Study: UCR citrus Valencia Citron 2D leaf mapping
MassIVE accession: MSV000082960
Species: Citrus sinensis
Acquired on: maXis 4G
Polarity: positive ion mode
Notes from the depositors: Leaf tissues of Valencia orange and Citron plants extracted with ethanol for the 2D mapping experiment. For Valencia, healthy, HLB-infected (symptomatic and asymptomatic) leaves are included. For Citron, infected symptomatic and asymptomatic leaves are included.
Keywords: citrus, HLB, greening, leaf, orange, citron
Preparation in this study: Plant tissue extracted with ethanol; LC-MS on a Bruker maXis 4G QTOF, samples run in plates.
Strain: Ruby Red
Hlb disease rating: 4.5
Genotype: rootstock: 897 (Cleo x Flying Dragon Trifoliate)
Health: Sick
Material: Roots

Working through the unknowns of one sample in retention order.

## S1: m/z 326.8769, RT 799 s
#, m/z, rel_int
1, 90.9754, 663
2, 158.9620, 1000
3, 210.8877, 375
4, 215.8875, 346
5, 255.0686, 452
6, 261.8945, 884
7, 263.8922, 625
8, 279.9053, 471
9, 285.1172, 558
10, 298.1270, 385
Reads as inorganic or metal-containing ion. A better scan would help confirm this.

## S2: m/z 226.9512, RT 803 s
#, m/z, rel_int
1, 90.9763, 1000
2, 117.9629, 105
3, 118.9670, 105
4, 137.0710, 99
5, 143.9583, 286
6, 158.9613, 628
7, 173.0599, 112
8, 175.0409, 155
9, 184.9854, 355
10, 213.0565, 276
Reads as inorganic or metal-containing ion. A better scan would help confirm this.

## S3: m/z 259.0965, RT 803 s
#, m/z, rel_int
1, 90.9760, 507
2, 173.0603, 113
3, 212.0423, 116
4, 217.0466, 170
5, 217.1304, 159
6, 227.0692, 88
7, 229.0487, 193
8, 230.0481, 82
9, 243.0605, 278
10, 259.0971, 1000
Likely formula C15H14O4 ([M+H]+, ion C15H15O4+).

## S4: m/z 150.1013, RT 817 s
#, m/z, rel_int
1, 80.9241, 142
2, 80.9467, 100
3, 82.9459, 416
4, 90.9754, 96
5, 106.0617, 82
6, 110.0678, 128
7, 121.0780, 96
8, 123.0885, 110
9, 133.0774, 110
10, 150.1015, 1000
Best ion formula, uncertain: C8H12N3+. A better scan would help confirm this.

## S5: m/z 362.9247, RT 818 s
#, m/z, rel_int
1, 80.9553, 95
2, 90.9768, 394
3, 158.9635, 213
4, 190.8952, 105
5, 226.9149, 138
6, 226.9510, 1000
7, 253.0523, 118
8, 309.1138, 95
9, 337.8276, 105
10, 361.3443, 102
Reads as inorganic or metal-containing ion. A better scan would help confirm this.

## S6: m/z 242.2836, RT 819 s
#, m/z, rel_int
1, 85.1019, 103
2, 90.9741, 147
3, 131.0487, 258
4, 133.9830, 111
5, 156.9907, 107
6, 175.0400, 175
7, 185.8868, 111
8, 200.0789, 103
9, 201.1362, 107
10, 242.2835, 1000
Best ion formula, uncertain: C16H36N+. A better scan would help confirm this.

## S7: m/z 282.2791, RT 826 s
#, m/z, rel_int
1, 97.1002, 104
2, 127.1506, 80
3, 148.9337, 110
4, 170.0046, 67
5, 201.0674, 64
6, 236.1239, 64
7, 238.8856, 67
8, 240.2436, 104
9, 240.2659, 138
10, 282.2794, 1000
Best ion formula, uncertain: C18H36NO+.

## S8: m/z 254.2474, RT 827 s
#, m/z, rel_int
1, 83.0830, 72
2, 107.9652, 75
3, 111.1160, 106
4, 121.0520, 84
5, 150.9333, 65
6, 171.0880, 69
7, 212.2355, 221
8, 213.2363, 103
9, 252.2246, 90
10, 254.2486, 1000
Best ion formula, uncertain: C16H32NO+.

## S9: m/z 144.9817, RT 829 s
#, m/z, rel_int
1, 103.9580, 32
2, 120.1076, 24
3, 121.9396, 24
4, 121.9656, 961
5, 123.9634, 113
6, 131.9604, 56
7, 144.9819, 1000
Reads as inorganic or metal-containing ion.

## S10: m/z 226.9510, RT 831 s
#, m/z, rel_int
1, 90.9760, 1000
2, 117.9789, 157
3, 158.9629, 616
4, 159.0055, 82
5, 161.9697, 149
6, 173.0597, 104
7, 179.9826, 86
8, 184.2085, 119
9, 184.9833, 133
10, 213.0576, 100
Reads as inorganic or metal-containing ion.

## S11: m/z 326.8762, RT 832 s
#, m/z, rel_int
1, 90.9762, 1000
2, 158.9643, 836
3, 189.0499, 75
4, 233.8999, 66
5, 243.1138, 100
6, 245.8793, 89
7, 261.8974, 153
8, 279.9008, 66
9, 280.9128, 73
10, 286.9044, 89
Reads as inorganic or metal-containing ion. A better scan would help confirm this.

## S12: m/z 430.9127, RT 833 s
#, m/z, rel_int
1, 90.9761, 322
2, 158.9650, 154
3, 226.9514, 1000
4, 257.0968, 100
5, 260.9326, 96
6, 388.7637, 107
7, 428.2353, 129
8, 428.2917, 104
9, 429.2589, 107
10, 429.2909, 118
Reads as inorganic or metal-containing ion. A better scan would help confirm this.

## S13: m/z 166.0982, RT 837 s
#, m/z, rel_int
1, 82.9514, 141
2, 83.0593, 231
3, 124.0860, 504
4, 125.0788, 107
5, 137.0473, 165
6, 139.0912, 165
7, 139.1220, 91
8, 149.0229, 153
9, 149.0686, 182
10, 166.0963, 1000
Best ion formula, uncertain: C8H12N3O+. A better scan would help confirm this.

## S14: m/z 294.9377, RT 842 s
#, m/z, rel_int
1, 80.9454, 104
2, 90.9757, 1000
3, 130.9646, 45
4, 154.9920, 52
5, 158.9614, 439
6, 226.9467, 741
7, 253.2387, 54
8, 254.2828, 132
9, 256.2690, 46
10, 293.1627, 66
Reads as inorganic or metal-containing ion.

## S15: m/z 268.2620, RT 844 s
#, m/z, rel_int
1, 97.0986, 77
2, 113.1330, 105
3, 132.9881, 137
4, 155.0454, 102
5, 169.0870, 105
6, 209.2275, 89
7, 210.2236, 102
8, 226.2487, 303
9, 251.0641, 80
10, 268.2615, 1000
Ion formula C17H34NO+; adduct and structure open. A better scan would help confirm this.

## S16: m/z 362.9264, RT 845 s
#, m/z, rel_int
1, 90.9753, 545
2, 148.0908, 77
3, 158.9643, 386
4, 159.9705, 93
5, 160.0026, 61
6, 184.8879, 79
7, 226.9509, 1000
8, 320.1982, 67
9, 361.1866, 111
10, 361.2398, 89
Reads as inorganic or metal-containing ion.

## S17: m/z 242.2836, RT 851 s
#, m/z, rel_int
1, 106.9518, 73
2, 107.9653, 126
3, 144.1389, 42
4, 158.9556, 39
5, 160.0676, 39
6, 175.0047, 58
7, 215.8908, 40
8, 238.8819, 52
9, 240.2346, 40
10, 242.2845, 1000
Best ion formula, uncertain: C16H36N+.

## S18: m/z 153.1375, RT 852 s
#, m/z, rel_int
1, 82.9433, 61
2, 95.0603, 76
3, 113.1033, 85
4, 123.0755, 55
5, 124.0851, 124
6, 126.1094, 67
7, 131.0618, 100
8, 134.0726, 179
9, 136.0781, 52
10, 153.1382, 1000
Best ion formula, uncertain: C9H17N2+. A better scan would help confirm this.

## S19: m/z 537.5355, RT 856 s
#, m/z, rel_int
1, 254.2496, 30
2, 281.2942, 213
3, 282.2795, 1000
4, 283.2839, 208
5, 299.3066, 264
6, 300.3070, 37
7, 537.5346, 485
[M+H]+ of C34H68N2O2; a weak lead is N-[2-(hexadecanoylamino)ethyl]hexadecanamide, CCCCCCCCCCCCCCCC(=O)NCCNC(=O)CCCCCCCCCCCCCCC or something close to it. Class: Fatty Acyls.
Annotated peaks: 537.5346 C34H69N2O2+ precursor; 299.3066 C18H39N2O+; 282.2795 C18H36NO+; 281.2942 C18H37N2+
Ranked candidates for C34H68N2O2 [M+H]+: 0.68 N-[2-(hexadecanoylamino)ethyl]hexadecanamide, CCCCCCCCCCCCCCCC(=O)NCCNC(=O)CCCCCCCCCCCCCCC; 0.32 not listed

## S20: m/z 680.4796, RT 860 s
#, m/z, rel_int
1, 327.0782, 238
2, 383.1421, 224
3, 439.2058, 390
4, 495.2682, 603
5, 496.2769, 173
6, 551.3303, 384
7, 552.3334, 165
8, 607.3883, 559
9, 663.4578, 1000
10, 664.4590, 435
Likely Tris(2,4-di-tert-butylphenyl)phosphate, CC(C)(C)c1ccc(OP(=O)(Oc2ccc(C(C)(C)C)cc2C(C)(C)C)Oc2ccc(C(C)(C)C)cc2C(C)(C)C)c(C(C)(C)C)c1 (C42H63O4P, [M+NH4]+). Class: Organic phosphoric acids and derivatives.
Annotated peaks: 663.4578 C42H64O4P+; 607.3883 C38H56O4P+; 551.3303 C34H48O4P+; 495.2682 C30H40O4P+; 439.2058 C26H32O4P+; 383.1421 C22H24O4P+
Ranked candidates for C42H63O4P [M+NH4]+: 0.77 Tris(2,4-di-tert-butylphenyl)phosphate, CC(C)(C)c1ccc(OP(=O)(Oc2ccc(C(C)(C)C)cc2C(C)(C)C)Oc2ccc(C(C)(C)C)cc2C(C)(C)C)c(C(C)(C)C)c1; 0.23 not listed

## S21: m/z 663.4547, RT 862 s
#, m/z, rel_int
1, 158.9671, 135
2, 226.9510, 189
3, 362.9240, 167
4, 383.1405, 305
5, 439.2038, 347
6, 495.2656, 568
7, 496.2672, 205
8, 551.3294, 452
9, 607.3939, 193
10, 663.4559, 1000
Likely formula C42H63O4P ([M+H]+, ion C42H64O4P+). Class: Organic phosphoric acids and derivatives.
Annotated peaks: 663.4559 C42H64O4P+ precursor; 607.3939 C38H56O4P+; 551.3294 C34H48O4P+; 495.2656 C30H40O4P+; 439.2038 C26H32O4P+; 383.1405 C22H24O4P+
Ranked candidates for C42H63O4P [M+H]+: 0.21 Tris(2,4-di-tert-butylphenyl)phosphate, CC(C)(C)c1ccc(OP(=O)(Oc2ccc(C(C)(C)C)cc2C(C)(C)C)Oc2ccc(C(C)(C)C)cc2C(C)(C)C)c(C(C)(C)C)c1; 0.79 not listed

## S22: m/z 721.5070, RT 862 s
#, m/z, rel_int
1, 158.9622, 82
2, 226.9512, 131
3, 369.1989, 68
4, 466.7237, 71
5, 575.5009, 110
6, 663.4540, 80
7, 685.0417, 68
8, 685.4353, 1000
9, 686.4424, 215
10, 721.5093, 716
Best ion formula, uncertain: C44H70N2O4P+. Another ion of the same compound would help confirm this. Much of the strong signal is not assigned to this ion.

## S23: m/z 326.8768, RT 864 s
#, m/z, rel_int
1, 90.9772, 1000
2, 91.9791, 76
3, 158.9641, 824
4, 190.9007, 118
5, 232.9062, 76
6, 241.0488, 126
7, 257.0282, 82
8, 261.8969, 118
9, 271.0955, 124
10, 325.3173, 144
Reads as inorganic or metal-containing ion. A better scan would help confirm this.

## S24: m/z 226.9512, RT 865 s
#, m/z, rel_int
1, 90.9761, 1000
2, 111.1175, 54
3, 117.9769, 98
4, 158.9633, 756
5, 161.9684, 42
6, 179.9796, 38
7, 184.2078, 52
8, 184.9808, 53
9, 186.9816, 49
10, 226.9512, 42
Reads as inorganic or metal-containing ion.

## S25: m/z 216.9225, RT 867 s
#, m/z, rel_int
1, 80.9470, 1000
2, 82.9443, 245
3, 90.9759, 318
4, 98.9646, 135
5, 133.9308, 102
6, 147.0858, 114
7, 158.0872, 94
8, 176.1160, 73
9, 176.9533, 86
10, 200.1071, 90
Likely salt cluster ion: C2O2ClF3Na3+.

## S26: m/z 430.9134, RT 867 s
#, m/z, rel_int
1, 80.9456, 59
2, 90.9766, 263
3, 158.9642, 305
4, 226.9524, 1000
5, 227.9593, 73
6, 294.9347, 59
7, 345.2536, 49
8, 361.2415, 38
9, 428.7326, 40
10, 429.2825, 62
Reads as inorganic or metal-containing ion.

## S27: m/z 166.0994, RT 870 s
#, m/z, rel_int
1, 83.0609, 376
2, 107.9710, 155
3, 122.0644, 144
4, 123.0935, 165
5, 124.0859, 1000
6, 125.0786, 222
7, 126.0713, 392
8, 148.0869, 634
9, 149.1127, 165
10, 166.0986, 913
Precursor loses HNCO to 123.0935. Small ions: 83.0609 C4H7N2+.

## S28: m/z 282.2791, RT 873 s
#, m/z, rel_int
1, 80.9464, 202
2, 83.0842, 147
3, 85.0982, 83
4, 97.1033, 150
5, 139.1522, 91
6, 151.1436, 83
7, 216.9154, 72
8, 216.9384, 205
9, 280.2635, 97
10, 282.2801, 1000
Best ion formula, uncertain: C18H36NO+.

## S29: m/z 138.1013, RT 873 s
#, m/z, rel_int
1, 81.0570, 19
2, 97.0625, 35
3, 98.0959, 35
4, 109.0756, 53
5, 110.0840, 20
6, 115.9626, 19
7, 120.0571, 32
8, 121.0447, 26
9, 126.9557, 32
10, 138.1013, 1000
Likely formula C7H11N3 ([M+H]+, ion C7H12N3+). A better scan would help confirm this.
Annotated peaks: 138.1013 C7H12N3+ precursor; 109.0756 C6H9N2+; 98.0959 C6H12N+
Ranked candidates for C7H11N3 [M+H]+: 0.21 3,4,5,6,7,8-hexahydropyrido[4,3-c]pyridazine, C1CC2=C(CCNC2)N=N1; 0.06 N,2,5-trimethyl-4-methylidenepyrazol-3-imine, C=C1C(C)=NN(C)C1=NC; 0.05 N,3,5-trimethylpyrazin-2-amine, CNc1ncc(C)nc1C; 0.68 not listed

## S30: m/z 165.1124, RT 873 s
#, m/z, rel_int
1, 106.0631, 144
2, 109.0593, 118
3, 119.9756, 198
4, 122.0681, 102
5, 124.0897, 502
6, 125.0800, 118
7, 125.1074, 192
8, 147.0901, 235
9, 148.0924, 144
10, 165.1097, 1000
Unassigned.

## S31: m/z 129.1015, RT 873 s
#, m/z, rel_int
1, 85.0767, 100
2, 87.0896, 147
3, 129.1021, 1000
Ion formula C6H13N2O+; adduct and structure open. A better scan would help confirm this.

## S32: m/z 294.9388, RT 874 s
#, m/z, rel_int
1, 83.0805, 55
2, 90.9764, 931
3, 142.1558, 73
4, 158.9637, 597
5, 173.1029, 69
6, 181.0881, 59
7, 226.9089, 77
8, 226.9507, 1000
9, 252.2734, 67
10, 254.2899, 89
Likely salt cluster ion: C4O4F6Na3+.

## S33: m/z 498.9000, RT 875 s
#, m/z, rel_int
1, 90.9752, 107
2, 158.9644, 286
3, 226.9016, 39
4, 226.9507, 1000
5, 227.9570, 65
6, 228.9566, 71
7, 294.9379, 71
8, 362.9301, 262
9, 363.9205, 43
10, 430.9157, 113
Reads as inorganic or metal-containing ion.

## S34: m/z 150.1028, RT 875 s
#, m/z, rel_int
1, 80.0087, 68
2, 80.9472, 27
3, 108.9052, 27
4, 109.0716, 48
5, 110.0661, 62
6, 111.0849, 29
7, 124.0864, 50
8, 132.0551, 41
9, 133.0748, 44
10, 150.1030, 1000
Ion formula C8H12N3+; adduct and structure open. A better scan would help confirm this.
